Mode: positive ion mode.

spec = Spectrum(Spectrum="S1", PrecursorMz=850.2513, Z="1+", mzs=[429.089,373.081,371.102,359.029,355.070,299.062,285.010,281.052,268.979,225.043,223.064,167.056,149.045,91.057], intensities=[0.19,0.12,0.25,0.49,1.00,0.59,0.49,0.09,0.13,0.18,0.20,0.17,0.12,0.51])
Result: Likely siloxane background ion. tR 721 s.

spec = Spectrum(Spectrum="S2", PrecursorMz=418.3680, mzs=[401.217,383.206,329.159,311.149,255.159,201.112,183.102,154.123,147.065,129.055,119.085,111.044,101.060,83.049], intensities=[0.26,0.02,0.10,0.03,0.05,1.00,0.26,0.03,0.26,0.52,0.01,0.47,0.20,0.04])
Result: Composition C27H48NO2+; not identified further. This ion alone may not settle the call. Some main peaks are unassigned, so the spectrum may be mixed. tR 704 s.

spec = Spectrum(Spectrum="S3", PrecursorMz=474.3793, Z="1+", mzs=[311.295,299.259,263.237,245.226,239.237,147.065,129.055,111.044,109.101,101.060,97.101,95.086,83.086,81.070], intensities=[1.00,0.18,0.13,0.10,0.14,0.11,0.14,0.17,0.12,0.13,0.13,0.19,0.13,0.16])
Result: Best ion formula, uncertain: C26H52NO6+. tR 709 s.
Fragment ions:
81.070 C6H9+
83.086 C6H11+
95.086 C7H11+
97.101 C7H13+
101.060 C5H9O2+
109.101 C8H13+
111.044 C6H7O2+
239.237 C16H31O+
245.226 C18H29+
299.259 C18H35O3+
311.295 C20H39O2+

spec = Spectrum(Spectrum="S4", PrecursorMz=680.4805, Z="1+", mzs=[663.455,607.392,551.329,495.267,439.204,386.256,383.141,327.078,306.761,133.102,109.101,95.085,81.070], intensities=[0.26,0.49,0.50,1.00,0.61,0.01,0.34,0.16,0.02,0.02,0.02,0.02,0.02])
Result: [M+NH4]+ of C42H63O4P, probably Tris(2,4-di-tert-butylphenyl)phosphate, CC(C)(C)c1ccc(OP(=O)(Oc2ccc(C(C)(C)C)cc2C(C)(C)C)Oc2ccc(C(C)(C)C)cc2C(C)(C)C)c(C(C)(C)C)c1. tR 692 s.
Ranked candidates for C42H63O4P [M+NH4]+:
Tris(2,4-di-tert-butylphenyl)phosphate, CC(C)(C)c1ccc(OP(=O)(Oc2ccc(C(C)(C)C)cc2C(C)(C)C)Oc2ccc(C(C)(C)C)cc2C(C)(C)C)c(C(C)(C)C)c1, p=0.84
something else, p=0.16
Fragment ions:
327.078 C18H16O4P+
383.141 C22H24O4P+
439.204 C26H32O4P+
495.267 C30H40O4P+
551.329 C34H48O4P+
607.392 C38H56O4P+ (loss of C4H11N)
663.455 C42H64O4P+ (loss of NH3)

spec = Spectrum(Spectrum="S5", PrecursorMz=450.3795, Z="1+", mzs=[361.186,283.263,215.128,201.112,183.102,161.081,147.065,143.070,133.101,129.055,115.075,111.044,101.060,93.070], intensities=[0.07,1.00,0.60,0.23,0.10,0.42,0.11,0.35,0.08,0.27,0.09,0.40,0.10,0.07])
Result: Likely formula C24H48O6 ([M+NH4]+, ion C24H52NO6+). Class: Fatty Acyls. tR 693 s.
Ranked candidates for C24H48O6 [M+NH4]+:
2-[2-[2-(2-hydroxyethoxy)ethoxy]ethoxy]ethyl hexadecanoate, CCCCCCCCCCCCCCCC(=O)OCCOCCOCCOCCO, p=0.47
something else, p=0.53
Fragment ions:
93.070 C7H9+
101.060 C5H9O2+
111.044 C6H7O2+
115.075 C6H11O2+
133.101 C10H13+
143.070 C7H11O3+
161.081 C7H13O4+
183.102 C10H15O3+
201.112 C10H17O4+
215.128 C11H19O4+

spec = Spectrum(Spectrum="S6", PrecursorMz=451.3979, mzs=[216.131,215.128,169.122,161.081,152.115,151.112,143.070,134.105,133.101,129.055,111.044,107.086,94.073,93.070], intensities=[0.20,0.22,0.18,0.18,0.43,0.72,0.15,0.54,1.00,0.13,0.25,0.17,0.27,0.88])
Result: Composition C28H52NO3+; not identified further. The selected precursor is its M+1 isotope peak. tR 698 s.

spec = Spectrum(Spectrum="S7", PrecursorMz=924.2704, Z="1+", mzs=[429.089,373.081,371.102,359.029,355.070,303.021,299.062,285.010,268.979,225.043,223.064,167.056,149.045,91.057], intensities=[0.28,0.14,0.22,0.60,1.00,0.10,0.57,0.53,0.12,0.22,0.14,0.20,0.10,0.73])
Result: Likely siloxane background ion. tR 719 s.

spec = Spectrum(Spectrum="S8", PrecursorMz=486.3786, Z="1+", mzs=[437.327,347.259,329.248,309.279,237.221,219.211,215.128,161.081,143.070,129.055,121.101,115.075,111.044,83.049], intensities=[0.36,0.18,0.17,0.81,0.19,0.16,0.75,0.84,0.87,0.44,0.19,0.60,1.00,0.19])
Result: Best ion formula, uncertain: C27H52NO6+. A better scan would help confirm this. tR 714 s.
Fragment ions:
83.049 C5H7O+
111.044 C6H7O2+
115.075 C6H11O2+
121.101 C9H13+
143.070 C7H11O3+
161.081 C7H13O4+
215.128 C11H19O4+
219.211 C16H27+
237.221 C16H29O+
309.279 C20H37O2+
437.327 C26H45O5+ (loss of CH7NO)

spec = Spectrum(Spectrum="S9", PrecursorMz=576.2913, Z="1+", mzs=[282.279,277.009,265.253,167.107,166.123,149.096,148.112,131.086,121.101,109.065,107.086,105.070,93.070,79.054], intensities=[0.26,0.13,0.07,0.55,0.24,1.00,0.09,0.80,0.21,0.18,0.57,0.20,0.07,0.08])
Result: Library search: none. Formula candidates: C29H42N3O9+ (score 0.36, explains 100%). Low-mass fragments fit 167.107 C10H15O2+, 166.123 C10H16NO+, 149.096 C10H13O+, 148.112 C10H14N+, 131.086 C10H11+, 121.101 C9H13+, 109.065 C7H9O+, 107.086 C8H11+, 105.070 C8H9+, 93.070 C7H9+, 79.054 C6H7+. tR 715 s.

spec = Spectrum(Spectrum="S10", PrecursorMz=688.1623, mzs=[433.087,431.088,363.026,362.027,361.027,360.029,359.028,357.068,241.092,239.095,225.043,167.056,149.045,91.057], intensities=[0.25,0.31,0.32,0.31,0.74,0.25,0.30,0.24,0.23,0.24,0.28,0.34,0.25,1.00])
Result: Likely siloxane background ion. tR 725 s.

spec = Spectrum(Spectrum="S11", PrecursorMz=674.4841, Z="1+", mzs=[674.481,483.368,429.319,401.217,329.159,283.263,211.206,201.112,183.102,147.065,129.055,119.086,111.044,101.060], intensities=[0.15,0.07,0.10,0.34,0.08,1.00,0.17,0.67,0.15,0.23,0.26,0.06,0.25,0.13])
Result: Likely formula C36H64O10 ([M+NH4]+, ion C36H68NO10+). tR 692 s.
Fragment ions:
101.060 C5H9O2+
111.044 C6H7O2+
119.086 C9H11+
183.102 C10H15O3+
201.112 C10H17O4+
211.206 C14H27O+
283.263 C18H35O2+
329.159 C16H25O7+
401.217 C20H33O8+
483.368 C28H51O6+
674.481 C36H68NO10+ precursor

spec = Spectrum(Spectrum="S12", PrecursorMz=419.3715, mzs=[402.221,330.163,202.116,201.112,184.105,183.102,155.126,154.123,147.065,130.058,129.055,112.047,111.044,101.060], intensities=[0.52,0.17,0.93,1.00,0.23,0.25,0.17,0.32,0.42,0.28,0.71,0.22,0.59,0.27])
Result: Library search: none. No formula scored well. Low-mass fragments fit 154.123 C9H16NO+, 111.044 C6H7O2+, 101.060 C5H9O2+. tR 706 s.

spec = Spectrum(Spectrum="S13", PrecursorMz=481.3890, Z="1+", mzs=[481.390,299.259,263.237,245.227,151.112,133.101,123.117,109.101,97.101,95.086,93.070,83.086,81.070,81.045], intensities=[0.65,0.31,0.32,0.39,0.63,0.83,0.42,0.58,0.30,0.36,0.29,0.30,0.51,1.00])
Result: Best ion formula, uncertain: C29H53O5+. This ion alone may not settle the call. tR 724 s.
Fragment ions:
81.070 C6H9+
83.086 C6H11+
93.070 C7H9+
95.086 C7H11+
97.101 C7H13+
109.101 C8H13+
123.117 C9H15+
133.101 C10H13+
151.112 C10H15O+
245.227 C18H29+
263.237 C18H31O+
299.259 C18H35O3+
481.390 C29H53O5+ precursor

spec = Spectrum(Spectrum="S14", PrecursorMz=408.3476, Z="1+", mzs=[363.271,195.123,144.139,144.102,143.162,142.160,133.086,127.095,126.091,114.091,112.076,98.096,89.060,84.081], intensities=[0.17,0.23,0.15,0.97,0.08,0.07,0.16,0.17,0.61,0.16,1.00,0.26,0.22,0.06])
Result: Likely formula C25H45NO3 ([M+H]+, ion C25H46NO3+). tR 700 s.
Ranked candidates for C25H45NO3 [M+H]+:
1-[[(E)-octadec-9-enoyl]amino]cyclohexane-1-carboxylic acid, CCCCCCCCC=CCCCCCCCC(=O)NC1(C(=O)O)CCCCC1, p=0.34
something else, p=0.66
Fragment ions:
84.081 C5H10N+
98.096 C6H12N+
112.076 C6H10NO+
114.091 C6H12NO+
126.091 C7H12NO+
142.160 C9H20N+
144.102 C7H14NO2+
144.139 C8H18NO+

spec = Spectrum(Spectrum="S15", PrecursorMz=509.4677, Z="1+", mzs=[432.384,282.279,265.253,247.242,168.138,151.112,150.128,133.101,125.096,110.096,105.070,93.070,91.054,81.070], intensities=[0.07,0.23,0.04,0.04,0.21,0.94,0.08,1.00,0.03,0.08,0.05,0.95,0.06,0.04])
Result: Best ion formula, uncertain: C31H61N2O3+. This ion alone may not settle the call. tR 710 s.
Fragment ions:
91.054 C7H7+
93.070 C7H9+
105.070 C8H9+
110.096 C7H12N+
133.101 C10H13+
150.128 C10H16N+
151.112 C10H15O+
168.138 C10H18NO+
282.279 C18H36NO+
432.384 C28H50NO2+ (loss of C3H11NO)

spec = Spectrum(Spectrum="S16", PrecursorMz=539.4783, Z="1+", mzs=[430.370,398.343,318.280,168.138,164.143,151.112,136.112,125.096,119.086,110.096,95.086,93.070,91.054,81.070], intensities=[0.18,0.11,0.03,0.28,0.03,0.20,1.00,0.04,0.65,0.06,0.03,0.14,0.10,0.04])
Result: Likely formula C32H59NO4 ([M+NH4]+, ion C32H63N2O4+). A better scan would help confirm this. tR 708 s.
Fragment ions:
81.070 C6H9+
91.054 C7H7+
93.070 C7H9+
110.096 C7H12N+
119.086 C9H11+
136.112 C9H14N+
151.112 C10H15O+
168.138 C10H18NO+

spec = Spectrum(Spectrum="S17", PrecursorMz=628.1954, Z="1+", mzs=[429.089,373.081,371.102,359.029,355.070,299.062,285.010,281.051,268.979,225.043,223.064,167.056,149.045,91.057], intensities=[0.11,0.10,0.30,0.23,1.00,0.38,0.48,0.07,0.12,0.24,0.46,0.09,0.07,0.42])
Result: Likely siloxane background ion. tR 699 s.

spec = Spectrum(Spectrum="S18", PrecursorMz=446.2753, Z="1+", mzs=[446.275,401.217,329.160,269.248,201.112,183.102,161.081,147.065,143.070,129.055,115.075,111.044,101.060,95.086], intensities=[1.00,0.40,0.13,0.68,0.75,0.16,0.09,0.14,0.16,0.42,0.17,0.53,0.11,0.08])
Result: Likely formula C22H36O8 ([M+NH4]+, ion C22H40NO8+). tR 695 s.
Fragment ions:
95.086 C7H11+
101.060 C5H9O2+
111.044 C6H7O2+
115.075 C6H11O2+
143.070 C7H11O3+
161.081 C7H13O4+
183.102 C10H15O3+
201.112 C10H17O4+
269.248 C17H33O2+
329.160 C16H25O7+
401.217 C20H33O8+ (loss of C2H7N)
446.275 C22H40NO8+ precursor

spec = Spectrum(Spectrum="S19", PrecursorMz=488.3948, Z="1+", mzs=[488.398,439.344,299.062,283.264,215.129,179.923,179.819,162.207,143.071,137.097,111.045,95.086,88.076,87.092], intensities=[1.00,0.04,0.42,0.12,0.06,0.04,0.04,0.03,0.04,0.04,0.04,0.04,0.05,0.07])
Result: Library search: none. No formula scored well. Low-mass fragments fit 95.086 C7H11+, 87.092 C4H11N2+. tR 710 s.

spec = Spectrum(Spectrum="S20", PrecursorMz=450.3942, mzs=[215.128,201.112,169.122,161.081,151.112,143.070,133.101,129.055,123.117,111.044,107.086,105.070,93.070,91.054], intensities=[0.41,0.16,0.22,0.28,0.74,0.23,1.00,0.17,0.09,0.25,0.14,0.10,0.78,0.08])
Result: Composition C28H52NO3+; not identified further. A better scan would help confirm this. tR 696 s.
Fragment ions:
91.054 C7H7+
93.070 C7H9+
105.070 C8H9+
107.086 C8H11+
111.044 C6H7O2+
123.117 C9H15+
133.101 C10H13+
143.070 C7H11O3+
151.112 C10H15O+
169.122 C10H17O2+

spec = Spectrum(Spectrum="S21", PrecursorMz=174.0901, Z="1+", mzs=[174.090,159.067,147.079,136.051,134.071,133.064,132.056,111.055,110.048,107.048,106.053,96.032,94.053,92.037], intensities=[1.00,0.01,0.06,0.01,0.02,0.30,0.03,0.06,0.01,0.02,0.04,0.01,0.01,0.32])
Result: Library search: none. No formula scored well. Low-mass fragments fit 134.071 C7H8N3+, 132.056 C7H6N3+. tR 726 s.

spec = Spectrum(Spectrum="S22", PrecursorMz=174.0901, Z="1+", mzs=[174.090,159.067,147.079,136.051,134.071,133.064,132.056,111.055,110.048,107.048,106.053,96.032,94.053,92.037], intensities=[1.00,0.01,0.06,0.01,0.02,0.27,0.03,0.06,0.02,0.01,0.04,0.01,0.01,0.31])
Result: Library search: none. No formula scored well. Low-mass fragments fit 134.071 C7H8N3+, 132.056 C7H6N3+. tR 695 s.

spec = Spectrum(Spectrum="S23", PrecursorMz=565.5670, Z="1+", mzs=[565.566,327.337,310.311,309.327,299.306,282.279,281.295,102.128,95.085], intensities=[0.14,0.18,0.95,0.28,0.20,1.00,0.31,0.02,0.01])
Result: [M+H]+ of C36H72N2O2; probably N-[2-(hexadecanoylamino)ethyl]octadecanamide, CCCCCCCCCCCCCCCCCC(=O)NCCNC(=O)CCCCCCCCCCCCCCC or a near isomer. tR 713 s.
Ranked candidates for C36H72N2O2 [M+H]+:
N-[2-(hexadecanoylamino)ethyl]octadecanamide, CCCCCCCCCCCCCCCCCC(=O)NCCNC(=O)CCCCCCCCCCCCCCC, p=0.73
something else, p=0.27
Fragment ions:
281.295 C18H37N2+
282.279 C18H36NO+
299.306 C18H39N2O+
309.327 C20H41N2+
310.311 C20H40NO+
327.337 C20H43N2O+
565.566 C36H73N2O2+ precursor

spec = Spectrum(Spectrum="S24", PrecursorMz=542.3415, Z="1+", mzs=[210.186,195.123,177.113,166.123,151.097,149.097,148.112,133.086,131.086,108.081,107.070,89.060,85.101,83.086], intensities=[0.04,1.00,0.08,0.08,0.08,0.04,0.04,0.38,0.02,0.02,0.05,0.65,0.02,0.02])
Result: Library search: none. No formula scored well. Low-mass fragments fit 166.123 C10H16NO+, 151.097 C6H15O4+, 133.086 C6H13O3+, 89.060 C4H9O2+. tR 715 s.

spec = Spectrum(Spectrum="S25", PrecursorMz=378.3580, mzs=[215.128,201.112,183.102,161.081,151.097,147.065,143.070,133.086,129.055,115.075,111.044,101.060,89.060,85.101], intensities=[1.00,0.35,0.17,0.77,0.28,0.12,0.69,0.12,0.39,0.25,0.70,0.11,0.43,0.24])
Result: Best ion formula, uncertain: C21H48NO4+. tR 704 s.

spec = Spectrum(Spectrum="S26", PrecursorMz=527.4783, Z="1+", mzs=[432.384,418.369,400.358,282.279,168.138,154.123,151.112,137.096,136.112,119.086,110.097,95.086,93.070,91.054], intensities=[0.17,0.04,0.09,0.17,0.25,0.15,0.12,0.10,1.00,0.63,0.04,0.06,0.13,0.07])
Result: Likely formula C31H59NO4 ([M+NH4]+, ion C31H63N2O4+). tR 709 s.
Fragment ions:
91.054 C7H7+
93.070 C7H9+
95.086 C7H11+
119.086 C9H11+
136.112 C9H14N+
137.096 C9H13O+
151.112 C10H15O+
154.123 C9H16NO+
168.138 C10H18NO+
282.279 C18H36NO+
432.384 C28H50NO2+ (loss of C3H13NO2)

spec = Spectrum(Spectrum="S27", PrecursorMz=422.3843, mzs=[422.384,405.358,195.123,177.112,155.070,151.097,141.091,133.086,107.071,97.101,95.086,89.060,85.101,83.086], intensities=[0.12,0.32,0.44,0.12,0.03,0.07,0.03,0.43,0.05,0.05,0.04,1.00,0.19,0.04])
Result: [M+NH4]+ of C23H48O5; a weak lead is 2-[2-[2-(2-pentadecoxyethoxy)ethoxy]ethoxy]ethanol, CCCCCCCCCCCCCCCOCCOCCOCCOCCO or something close to it. tR 703 s.
Ranked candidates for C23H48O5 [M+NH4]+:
2-[2-[2-(2-pentadecoxyethoxy)ethoxy]ethoxy]ethanol, CCCCCCCCCCCCCCCOCCOCCOCCOCCO, p=0.55
something else, p=0.45
Fragment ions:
83.086 C6H11+
85.101 C6H13+
95.086 C7H11+
97.101 C7H13+
107.071 C4H11O3+
151.097 C6H15O4+
195.123 C8H19O5+
405.358 C23H49O5+ (loss of NH3)
422.384 C23H52NO5+ precursor

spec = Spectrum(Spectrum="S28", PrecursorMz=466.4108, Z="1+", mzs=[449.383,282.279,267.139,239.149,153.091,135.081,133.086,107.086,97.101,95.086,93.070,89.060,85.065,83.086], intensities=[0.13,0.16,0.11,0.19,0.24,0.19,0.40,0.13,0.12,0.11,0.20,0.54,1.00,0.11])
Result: [M+NH4]+ of C25H52O6; a weak lead is CCCCCCCCCCCCCCCOCCOCCOCCOCCOCCO or something close to it. tR 704 s.
Ranked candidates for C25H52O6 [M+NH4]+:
CCCCCCCCCCCCCCCOCCOCCOCCOCCOCCO, p=0.27
something else, p=0.73
Fragment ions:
83.086 C6H11+
85.065 C5H9O+
93.070 C7H9+
95.086 C7H11+
97.101 C7H13+
107.086 C8H11+
135.081 C9H11O+
153.091 C9H13O2+
239.149 C10H23O6+
449.383 C25H53O6+ (loss of NH3)

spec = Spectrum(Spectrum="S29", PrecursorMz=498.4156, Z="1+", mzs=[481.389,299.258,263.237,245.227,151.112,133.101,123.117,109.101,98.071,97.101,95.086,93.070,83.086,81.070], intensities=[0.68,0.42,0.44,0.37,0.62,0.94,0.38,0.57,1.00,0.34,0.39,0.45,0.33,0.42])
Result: Likely formula C29H52O5 ([M+NH4]+, ion C29H56NO5+). tR 721 s.
Fragment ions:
81.070 C6H9+
83.086 C6H11+
93.070 C7H9+
95.086 C7H11+
97.101 C7H13+
109.101 C8H13+
123.117 C9H15+
133.101 C10H13+
151.112 C10H15O+
245.227 C18H29+
263.237 C18H31O+
299.258 C18H35O3+
481.389 C29H53O5+ (loss of NH3)

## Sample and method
Source given for the study: environmental samples
Instrument: Q Exactive
Study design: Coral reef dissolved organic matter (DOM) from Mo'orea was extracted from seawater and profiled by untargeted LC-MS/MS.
Setting: coral reef, Mo'orea
Material: seawater DOM (PPL extract)
Method: Q Exactive LC-MS/MS, PPL extract
Project: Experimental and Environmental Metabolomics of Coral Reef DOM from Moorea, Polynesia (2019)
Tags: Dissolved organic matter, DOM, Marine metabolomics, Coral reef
